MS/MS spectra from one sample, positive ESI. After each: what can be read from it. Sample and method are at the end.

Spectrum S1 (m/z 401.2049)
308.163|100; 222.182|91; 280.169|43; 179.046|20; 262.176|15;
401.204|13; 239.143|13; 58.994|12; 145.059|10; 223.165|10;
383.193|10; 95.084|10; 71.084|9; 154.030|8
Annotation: Ranked ion formulas (unconfirmed): C20H30N2NaO5+, score 0.09. Observed at 5.7 min.

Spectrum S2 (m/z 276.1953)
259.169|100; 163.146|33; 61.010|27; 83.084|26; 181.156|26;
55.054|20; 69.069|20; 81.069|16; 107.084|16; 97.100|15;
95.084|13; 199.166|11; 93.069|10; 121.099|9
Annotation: Losses from the precursor: NH3 to 259.169. Small ions: 55.054 C4H7+. Observed at 5.7 min.

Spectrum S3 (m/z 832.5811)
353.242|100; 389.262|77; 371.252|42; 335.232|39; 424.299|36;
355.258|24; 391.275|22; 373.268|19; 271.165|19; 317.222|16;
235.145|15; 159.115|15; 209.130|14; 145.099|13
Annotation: Tentative composition C46H84NNaO8P+. This ion alone may not settle the call. Observed at 5.7 min.

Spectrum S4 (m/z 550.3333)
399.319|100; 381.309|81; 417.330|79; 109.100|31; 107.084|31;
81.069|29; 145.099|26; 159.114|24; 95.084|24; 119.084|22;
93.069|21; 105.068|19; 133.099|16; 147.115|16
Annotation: Tentative composition C27H50NO8S+. What was isolated is the M+2 isotope of that ion. Observed at 5.8 min.

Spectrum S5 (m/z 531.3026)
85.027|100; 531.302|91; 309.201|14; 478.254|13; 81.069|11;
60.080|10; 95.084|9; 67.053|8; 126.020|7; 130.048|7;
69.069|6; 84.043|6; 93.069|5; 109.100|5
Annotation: Small ions: 69.069 C5H9+, 60.080 C3H10N+. Ranked ion formulas (unconfirmed): C24H43N4O9+, score 0.21. Observed at 5.9 min.

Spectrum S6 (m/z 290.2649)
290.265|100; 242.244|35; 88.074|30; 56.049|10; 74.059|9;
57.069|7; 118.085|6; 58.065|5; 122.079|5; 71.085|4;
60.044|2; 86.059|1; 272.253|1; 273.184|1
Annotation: Small ions: 58.065 C3H8N+, 57.069 C4H9+, 56.049 C3H6N+. Observed at 6.0 min.

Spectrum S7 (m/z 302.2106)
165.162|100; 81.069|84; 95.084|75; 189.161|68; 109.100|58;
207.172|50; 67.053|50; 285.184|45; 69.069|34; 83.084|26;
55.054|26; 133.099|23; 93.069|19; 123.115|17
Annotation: Losses from the precursor: NH3 to 285.184. Small ions: 55.054 C4H7+. Observed at 6.0 min.

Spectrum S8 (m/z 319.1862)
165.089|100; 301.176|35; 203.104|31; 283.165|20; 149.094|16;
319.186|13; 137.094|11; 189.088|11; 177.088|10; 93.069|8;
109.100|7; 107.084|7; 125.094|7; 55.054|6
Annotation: Losses from the precursor: H2O to 301.176, 2 H2O to 283.165. Small ions: 55.054 C4H7+. Observed at 6.0 min.

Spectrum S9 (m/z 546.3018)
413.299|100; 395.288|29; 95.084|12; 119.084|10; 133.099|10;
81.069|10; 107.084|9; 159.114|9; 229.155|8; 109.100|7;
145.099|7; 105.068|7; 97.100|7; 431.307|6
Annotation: Tentative composition C27H46NO8S+. What was isolated is the M+2 isotope of that ion. Observed at 6.1 min.

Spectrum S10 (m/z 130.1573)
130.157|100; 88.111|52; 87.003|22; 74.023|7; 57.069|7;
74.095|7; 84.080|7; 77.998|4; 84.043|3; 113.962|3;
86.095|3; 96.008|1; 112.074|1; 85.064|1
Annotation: Losses from the precursor: C3H6 to 88.111, C4H8 to 74.095. Small ions: 57.069 C4H9+. Observed at 6.1 min.

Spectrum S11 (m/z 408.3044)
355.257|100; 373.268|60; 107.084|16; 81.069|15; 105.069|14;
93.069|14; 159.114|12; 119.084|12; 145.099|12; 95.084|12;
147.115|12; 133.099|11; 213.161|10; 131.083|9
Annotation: Losses from the precursor: H2O + NH3 to 373.268. Observed at 6.1 min.

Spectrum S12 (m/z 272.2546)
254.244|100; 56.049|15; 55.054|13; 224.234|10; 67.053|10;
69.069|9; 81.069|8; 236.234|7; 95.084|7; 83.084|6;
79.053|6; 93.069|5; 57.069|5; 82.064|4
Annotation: Losses from the precursor: H2O to 254.244. Small ions: 57.069 C4H9+, 56.049 C3H6N+, 55.054 C4H7+. Observed at 6.2 min.

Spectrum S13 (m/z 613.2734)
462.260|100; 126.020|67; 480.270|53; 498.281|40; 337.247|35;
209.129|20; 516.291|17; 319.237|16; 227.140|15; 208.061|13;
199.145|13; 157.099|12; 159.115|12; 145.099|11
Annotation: Tentative composition C26H47N2O10S2+. What was isolated is the M+2 isotope of that ion. Observed at 6.2 min.

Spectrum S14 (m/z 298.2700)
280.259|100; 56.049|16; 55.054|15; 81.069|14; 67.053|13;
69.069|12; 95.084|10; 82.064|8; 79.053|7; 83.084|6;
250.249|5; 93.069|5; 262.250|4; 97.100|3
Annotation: Losses from the precursor: H2O to 280.259. Small ions: 56.049 C3H6N+, 55.054 C4H7+. Observed at 6.3 min.

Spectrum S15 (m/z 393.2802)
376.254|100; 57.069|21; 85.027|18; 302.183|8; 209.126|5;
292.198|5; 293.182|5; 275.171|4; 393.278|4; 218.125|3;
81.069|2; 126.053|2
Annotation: Losses from the precursor: NH3 to 376.254. Small ions: 57.069 C4H9+. Observed at 6.4 min.

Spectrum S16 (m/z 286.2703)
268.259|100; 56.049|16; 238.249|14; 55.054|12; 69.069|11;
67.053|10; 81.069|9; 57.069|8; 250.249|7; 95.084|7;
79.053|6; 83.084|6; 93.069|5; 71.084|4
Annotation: Losses from the precursor: H2O to 268.259. Small ions: 57.069 C4H9+, 56.049 C3H6N+, 55.054 C4H7+. Observed at 6.4 min.

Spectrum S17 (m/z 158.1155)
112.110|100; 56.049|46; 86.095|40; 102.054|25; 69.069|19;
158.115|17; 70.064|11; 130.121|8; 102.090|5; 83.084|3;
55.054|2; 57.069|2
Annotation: Losses from the precursor: CH2O2 to 112.110, C4H8 to 102.054. Small ions: 56.049 C3H6N+. Observed at 6.4 min.

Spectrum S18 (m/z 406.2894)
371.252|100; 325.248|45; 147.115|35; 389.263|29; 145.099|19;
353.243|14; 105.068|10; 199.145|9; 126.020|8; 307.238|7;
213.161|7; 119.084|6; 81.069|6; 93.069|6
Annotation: Losses from the precursor: NH3 to 389.263, H2O + NH3 to 371.252. Observed at 6.5 min.

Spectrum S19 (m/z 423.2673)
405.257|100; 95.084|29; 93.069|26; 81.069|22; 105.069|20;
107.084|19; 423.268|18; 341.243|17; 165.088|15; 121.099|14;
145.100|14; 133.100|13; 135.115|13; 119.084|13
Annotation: Losses from the precursor: H2O to 405.257. Observed at 6.5 min.

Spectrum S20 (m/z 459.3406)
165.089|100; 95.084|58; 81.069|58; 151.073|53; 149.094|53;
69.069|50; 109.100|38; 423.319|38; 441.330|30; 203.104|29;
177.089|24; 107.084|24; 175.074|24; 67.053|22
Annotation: Losses from the precursor: H2O to 441.330, 2 H2O to 423.319. Small ions: 67.053 C5H7+. Observed at 6.5 min.

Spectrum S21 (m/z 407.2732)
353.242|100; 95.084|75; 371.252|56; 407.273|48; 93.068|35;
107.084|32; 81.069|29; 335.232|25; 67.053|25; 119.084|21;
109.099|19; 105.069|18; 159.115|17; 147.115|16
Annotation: Losses from the precursor: 2 H2O to 371.252, 3 H2O to 353.242. Observed at 6.6 min.

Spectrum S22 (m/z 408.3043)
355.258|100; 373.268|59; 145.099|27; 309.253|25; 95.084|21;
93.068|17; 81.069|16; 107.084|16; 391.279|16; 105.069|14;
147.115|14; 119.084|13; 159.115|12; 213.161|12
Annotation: Losses from the precursor: H2O + NH3 to 373.268. Observed at 6.6 min.

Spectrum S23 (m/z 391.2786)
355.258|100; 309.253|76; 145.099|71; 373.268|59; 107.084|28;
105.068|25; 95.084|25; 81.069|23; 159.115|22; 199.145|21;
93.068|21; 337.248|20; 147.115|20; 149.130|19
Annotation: Losses from the precursor: H2O to 373.268, 2 H2O to 355.258. Observed at 6.7 min.

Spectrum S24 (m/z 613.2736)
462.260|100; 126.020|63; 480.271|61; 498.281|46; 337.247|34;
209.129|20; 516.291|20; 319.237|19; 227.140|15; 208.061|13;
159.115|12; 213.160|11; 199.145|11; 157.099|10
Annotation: Tentative composition C26H47N2O10S2+. What was isolated is the M+2 isotope of that ion. Observed at 6.7 min.

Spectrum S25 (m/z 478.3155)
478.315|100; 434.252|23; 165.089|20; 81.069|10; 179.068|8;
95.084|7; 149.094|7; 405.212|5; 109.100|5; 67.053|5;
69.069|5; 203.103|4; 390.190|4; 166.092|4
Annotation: Tentative composition C27H44NO6+. A better scan would help confirm this. Observed at 7.0 min.

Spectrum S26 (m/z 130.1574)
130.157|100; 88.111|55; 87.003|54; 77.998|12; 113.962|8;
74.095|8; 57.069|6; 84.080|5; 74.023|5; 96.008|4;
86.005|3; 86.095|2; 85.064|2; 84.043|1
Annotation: Losses from the precursor: C3H6 to 88.111, C4H8 to 74.095. Small ions: 57.069 C4H9+. Observed at 7.2 min.

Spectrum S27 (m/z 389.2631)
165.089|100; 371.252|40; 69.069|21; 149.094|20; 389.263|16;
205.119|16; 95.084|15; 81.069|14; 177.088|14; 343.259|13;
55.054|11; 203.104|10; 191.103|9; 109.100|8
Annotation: Losses from the precursor: H2O to 371.252. Small ions: 55.054 C4H7+. Observed at 7.3 min.

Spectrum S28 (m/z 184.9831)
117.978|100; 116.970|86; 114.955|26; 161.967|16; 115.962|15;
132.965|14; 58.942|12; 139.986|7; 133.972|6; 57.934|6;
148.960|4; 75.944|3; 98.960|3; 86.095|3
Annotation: Reads as inorganic or metal-containing ion. Observed at 7.3 min.

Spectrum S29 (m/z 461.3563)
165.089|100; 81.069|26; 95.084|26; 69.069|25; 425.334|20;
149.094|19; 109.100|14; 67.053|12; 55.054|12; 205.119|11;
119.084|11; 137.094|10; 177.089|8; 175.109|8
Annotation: Losses from the precursor: 2 H2O to 425.334. Small ions: 55.054 C4H7+. Observed at 7.4 min.

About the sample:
Organism: Mus musculus
MS platform: Q Exactive
Study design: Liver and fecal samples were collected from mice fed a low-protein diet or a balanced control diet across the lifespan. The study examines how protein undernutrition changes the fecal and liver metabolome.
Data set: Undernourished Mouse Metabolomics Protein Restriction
